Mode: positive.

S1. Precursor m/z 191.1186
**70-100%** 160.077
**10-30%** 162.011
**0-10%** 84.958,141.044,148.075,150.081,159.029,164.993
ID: Ion C11H15N2O+, likely [M+H]+ of C11H14N2O; structure open. A better scan would help confirm this. RT 0.8 min.
Peak assignments: 160.077 C10H10NO+ loss of CH5N; 148.075 C9H10NO+ loss of C2H5N
Ranked candidates for C11H14N2O [M+H]+: N-Methylserotonin, CNCCc1c[nH]c2ccc(O)cc12 0.22; Norpsilocin, CNCCc1c[nH]c2cccc(O)c12 0.06; alline, CN1CCC2(O)c3ccccc3NC12 0.04; something else 0.68

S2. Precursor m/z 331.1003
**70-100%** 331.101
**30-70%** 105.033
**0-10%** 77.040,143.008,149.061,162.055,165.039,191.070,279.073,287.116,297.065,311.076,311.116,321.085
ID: Ion C12H20NaO9+, likely [M+Na]+ of C12H20O9; structure open. Another ion of the same compound would help confirm this. RT 1.4 min.
Peak assignments: 331.101 precursor; 279.073 C10H15O9+ loss of C2H5Na; 191.070 C11H11O3+; 165.039 C5H9O6+; 149.061 C9H9O2+; 77.040 C6H5+

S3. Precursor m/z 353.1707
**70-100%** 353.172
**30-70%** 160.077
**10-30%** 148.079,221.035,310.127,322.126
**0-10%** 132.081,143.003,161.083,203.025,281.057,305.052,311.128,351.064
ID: The ion is C17H25N2O6+. A better scan would help confirm this. RT 0.6 min.

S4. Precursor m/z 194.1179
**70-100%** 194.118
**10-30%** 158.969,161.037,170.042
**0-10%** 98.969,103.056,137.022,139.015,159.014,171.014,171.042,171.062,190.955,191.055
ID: Ion formula probably C11H16NO2+. RT 1.0 min.

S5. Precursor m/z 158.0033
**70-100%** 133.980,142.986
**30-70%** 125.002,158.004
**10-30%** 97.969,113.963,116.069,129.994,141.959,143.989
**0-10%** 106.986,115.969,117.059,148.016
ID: Reads as inorganic or metal-containing ion. RT 0.8 min.

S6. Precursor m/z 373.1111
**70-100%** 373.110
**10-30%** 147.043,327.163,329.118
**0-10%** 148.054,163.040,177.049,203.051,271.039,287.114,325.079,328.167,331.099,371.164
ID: Ion formula probably C14H22NaO10+. A better scan would help confirm this. RT 1.3 min.

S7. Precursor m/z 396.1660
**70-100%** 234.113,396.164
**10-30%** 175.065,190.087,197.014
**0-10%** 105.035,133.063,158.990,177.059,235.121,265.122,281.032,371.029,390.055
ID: Ion formula probably C19H26NO8+. A better scan would help confirm this. RT 1.4 min.
Peak assignments: 396.164 precursor; 265.122 C18H17O2+; 234.113 C13H16NO3+; 190.087 C11H12NO2+; 105.035 C7H5O+

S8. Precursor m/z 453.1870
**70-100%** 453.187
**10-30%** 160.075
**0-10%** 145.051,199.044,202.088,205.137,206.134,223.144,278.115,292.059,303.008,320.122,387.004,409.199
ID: Ion C21H29N2O9+, likely [M+H]+ of C21H28N2O9; structure open. A better scan would help confirm this. RT 1.3 min.
Peak assignments: 453.187 precursor; 409.199 C20H29N2O7+ loss of CO2; 223.144 C12H19N2O2+; 202.088 C12H12NO2+; 199.044 C5H11O8+; 160.075 C10H10NO+
Ranked candidates for C21H28N2O9 [M+H]+: CN(C)CCc1c[nH]c2ccc(OC3OC(COC(=O)CC(=O)O)C(O)C(O)C3O)cc12 (in silico) 0.10; CN(C)CCc1c[nH]c2cccc(OC3OC(COC(=O)CC(=O)O)C(O)C(O)C3O)c12 (in silico) 0.05; something else 0.85

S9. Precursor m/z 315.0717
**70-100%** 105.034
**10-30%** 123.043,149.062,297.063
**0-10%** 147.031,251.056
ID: Tentatively 2-benzoyloxy-3,4,5-trihydroxyhexanedioic acid, O=C(OC(C(=O)O)C(O)C(O)C(O)C(=O)O)c1ccccc1 (C13H14O9, [M+H]+). RT 1.2 min.
Peak assignments: 297.063 C13H13O8+ loss of H2O; 251.056 C12H11O6+ loss of CH2O2 + H2O; 123.043 C7H7O2+; 105.034 C7H5O+
Ranked candidates for C13H14O9 [M+H]+: 2-benzoyloxy-3,4,5-trihydroxyhexanedioic acid, O=C(OC(C(=O)O)C(O)C(O)C(O)C(=O)O)c1ccccc1 0.64; something else 0.36

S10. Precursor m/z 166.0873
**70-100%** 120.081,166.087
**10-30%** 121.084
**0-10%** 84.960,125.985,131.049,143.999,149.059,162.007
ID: Likely Phenylalanine, NC(Cc1ccccc1)C(=O)O (C9H11NO2, [M+H]+). Likely class: Carboxylic acids and derivatives. A better scan would help confirm this. RT 0.7 min.
Peak assignments: 166.087 precursor; 149.059 C9H9O2+ loss of NH3; 131.049 C9H7O+ loss of H2O + NH3; 120.081 C8H10N+ phenylalanine immonium
Ranked candidates for C9H11NO2 [M+H]+: Phenylalanine, NC(Cc1ccccc1)C(=O)O 0.87; something else 0.13

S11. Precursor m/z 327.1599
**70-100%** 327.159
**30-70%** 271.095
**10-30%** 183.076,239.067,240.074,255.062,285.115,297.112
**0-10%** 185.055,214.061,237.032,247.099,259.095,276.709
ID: Ion formula probably C20H23O4+. RT 1.0 min.

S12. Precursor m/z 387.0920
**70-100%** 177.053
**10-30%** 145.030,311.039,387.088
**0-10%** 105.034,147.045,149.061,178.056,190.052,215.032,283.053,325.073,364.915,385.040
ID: The ion is C16H19O11+. A better scan would help confirm this. RT 1.4 min.

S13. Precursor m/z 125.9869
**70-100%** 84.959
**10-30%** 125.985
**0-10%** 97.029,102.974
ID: Likely calcium adduct ion: CaC3H4NO2+. A better scan would help confirm this. RT 1.2 min.

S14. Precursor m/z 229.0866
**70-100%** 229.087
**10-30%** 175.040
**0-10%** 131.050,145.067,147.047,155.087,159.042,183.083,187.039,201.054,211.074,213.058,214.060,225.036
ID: Ion C14H13O3+, likely [M+H]+ of C14H12O3; structure open. A better scan would help confirm this. RT 1.0 min.
Peak assignments: 229.087 precursor; 201.054 C12H9O3+ loss of C2H4; 187.039 C11H7O3+ loss of C3H6; 175.040 C10H7O3+ loss of C4H6; 155.087 C12H11+ loss of C2H2O3; 131.050 C9H7O+ loss of C5H6O2
Ranked candidates for C14H12O3 [M+H]+: Seselin, CC1(C)C=Cc2c(ccc3ccc(=O)oc23)O1 0.08; angenomalin, C=C(C)C1Cc2c(ccc3ccc(=O)oc23)O1 0.07; something else 0.85

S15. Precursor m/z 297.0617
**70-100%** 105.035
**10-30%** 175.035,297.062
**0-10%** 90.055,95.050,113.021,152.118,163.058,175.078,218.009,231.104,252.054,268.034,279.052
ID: Ion formula probably C13H13O8+. A better scan would help confirm this. RT 1.1 min.
Peak assignments: 297.062 precursor; 279.052 C13H11O7+ loss of H2O; 105.035 C7H5O+; 95.050 C6H7O+

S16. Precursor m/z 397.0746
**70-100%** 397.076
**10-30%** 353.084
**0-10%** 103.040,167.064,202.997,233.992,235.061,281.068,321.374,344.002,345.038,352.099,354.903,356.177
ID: Ion formula probably C15H18NaO11+. A better scan would help confirm this. RT 0.9 min.

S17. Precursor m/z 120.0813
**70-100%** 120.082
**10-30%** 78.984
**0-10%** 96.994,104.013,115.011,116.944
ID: Ion formula probably C8H10N+. RT 0.8 min.

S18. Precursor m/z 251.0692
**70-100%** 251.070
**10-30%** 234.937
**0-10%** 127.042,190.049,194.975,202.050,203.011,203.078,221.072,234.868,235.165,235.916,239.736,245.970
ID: Ion formula probably C14H12NaO3+. Another ion of the same compound would help confirm this. RT 0.8 min.

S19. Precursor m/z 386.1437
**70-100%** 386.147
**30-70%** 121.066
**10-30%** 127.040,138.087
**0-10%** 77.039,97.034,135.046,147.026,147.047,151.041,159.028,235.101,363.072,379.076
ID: The ion is C17H24NO9+. A better scan would help confirm this. RT 1.1 min.
Peak assignments: 386.147 precursor; 159.028 C6H7O5+; 151.041 C8H7O3+; 135.046 C8H7O2+; 127.040 C6H7O3+; 121.066 C8H9O+; 77.039 C6H5+

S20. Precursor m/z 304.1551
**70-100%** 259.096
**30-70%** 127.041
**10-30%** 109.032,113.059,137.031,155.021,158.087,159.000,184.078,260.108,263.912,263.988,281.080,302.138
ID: Ion formula probably C17H22NO4+. A better scan would help confirm this. Some main peaks are unassigned, so the spectrum may be mixed. RT 1.0 min.

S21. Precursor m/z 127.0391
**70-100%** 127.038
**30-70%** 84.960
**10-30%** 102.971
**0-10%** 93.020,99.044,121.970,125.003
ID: Ion formula probably C6H7O3+. A better scan would help confirm this. RT 1.1 min.

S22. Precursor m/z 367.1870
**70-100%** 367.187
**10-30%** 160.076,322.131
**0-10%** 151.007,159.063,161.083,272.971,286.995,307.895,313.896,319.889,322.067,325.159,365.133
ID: Ion formula probably C18H27N2O6+. RT 0.7 min.
Peak assignments: 367.187 precursor; 322.131 C16H20NO6+ loss of C2H7N; 160.076 C10H10NO+
Ranked candidates for C18H26N2O6 [M+H]+: CN(C)CCc1c[nH]c2ccc(OC3OC(CO)C(O)C(O)C3O)cc12 0.10; COc1ccc2c(c1)c(CN(C)C)cn2C1OC(CO)C(O)C(O)C1O (in silico) 0.05; something else 0.85

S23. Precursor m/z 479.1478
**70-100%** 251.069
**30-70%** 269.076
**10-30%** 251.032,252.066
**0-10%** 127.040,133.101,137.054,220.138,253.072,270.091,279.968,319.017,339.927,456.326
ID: Ion formula probably C28H24NaO6+. A better scan would help confirm this. RT 0.9 min.
Peak assignments: 251.032 C13H8NaO4+; 133.101 C10H13+; 127.040 C6H7O3+

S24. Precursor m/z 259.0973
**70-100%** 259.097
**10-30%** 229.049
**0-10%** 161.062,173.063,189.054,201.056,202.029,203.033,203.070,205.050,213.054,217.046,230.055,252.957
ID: Ion C15H15O4+, likely [M+H]+ of C15H14O4; structure open. A better scan would help confirm this. RT 0.9 min.
Peak assignments: 259.097 precursor; 229.049 C13H9O4+ loss of C2H6; 213.054 C13H9O3+ loss of C2H6O; 205.050 C11H9O4+ loss of C4H6; 203.070 C12H11O3+ loss of C3H4O; 203.033 C11H7O4+ loss of C4H8; 201.056 C12H9O3+ loss of C3H6O; 189.054 C11H9O3+ loss of C4H6O
Ranked candidates for C15H14O4 [M+H]+: 4-methoxy-8,8-dimethylpyrano[2,3-f]chromen-2-one, COc1cc(=O)oc2c3c(ccc12)OC(C)(C)C=C3 0.17; Xanthoxyletin, COc1c2c(cc3oc(=O)ccc13)OC(C)(C)C=C2 0.07; 5-Methoxyseselin, COc1cc2c(c3oc(=O)ccc13)C=CC(C)(C)O2 0.04; Alloxanthoxyletin, COc1cc2oc(=O)ccc2c2c1C=CC(C)(C)O2 0.04; 5-methoxy-2,2-dimethylpyrano[3,2-h]chromen-9-one, COc1cc2ccc(=O)oc2c2c1C=CC(C)(C)O2 0.03; something else 0.65

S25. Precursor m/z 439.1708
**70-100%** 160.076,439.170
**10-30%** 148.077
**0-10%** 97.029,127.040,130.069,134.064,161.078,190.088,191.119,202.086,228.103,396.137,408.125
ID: Ion C20H27N2O9+, likely [M+H]+ of C20H26N2O9; structure open. A better scan would help confirm this. RT 1.2 min.
Peak assignments: 439.170 precursor; 228.103 C14H14NO2+; 202.086 C12H12NO2+; 191.119 C11H15N2O+; 160.076 C10H10NO+; 148.077 C9H10NO+; 127.040 C6H7O3+; 97.029 C5H5O2+
Ranked candidates for C20H26N2O9 [M+H]+: CNCCc1c[nH]c2ccc(OC3OC(COC(=O)CC(=O)O)C(O)C(O)C3O)cc12 (in silico) 0.16; something else 0.84

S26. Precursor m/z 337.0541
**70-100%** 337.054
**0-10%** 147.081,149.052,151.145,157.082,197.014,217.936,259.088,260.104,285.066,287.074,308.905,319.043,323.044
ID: The ion is C13H14NaO9+. Another ion of the same compound would help confirm this. RT 1.1 min.

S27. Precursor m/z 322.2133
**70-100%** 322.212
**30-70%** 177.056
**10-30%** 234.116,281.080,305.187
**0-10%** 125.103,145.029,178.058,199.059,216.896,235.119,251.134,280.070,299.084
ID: Ion C17H28N3O3+, likely [M+H]+ of C17H27N3O3; structure open. A better scan would help confirm this. RT 1.2 min.
Peak assignments: 322.212 precursor; 305.187 C17H25N2O3+ loss of NH3; 177.056 C10H9O3+; 145.029 C9H5O2+
Ranked candidates for C17H27N3O3 [M+H]+: COc1cc(C=CC(=O)NCCCCNCCCN)ccc1O 0.17; COc1cc(C=CC(=O)NCCCNCCCCN)ccc1O (in silico) 0.09; something else 0.74

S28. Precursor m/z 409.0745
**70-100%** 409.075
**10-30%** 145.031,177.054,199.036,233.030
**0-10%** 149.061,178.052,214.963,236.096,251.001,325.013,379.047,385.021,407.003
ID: Ion formula probably C16H18NaO11+. RT 1.3 min.
Peak assignments: 409.075 precursor; 251.001 C5H8NaO10+; 233.030 C8H9O8+; 199.036 C10H8NaO3+; 149.061 C9H9O2+
Ranked candidates for C16H18O11 [M+Na]+: O-Feruloylgalactaric acid, COc1cc(C=CC(=O)OC(C(=O)O)C(O)C(O)C(O)C(=O)O)ccc1O 0.18; something else 0.82

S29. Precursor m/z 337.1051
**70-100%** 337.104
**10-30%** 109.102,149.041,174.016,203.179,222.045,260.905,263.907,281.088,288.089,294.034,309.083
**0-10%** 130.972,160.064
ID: The ion is C18H18NaO5+. Another ion of the same compound would help confirm this. RT 0.6 min.

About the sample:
Organism or sample type: Citrus sinensis
MS platform: maXis 4G
Preparation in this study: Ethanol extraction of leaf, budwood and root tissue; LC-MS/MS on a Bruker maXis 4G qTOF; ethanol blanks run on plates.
Extract: ethanol
Strain: Hamlin scion
Disease rating: 3.5
Material: Budwood
Genotype: rootstock Swingle
Setting: orchard grove
Dataset: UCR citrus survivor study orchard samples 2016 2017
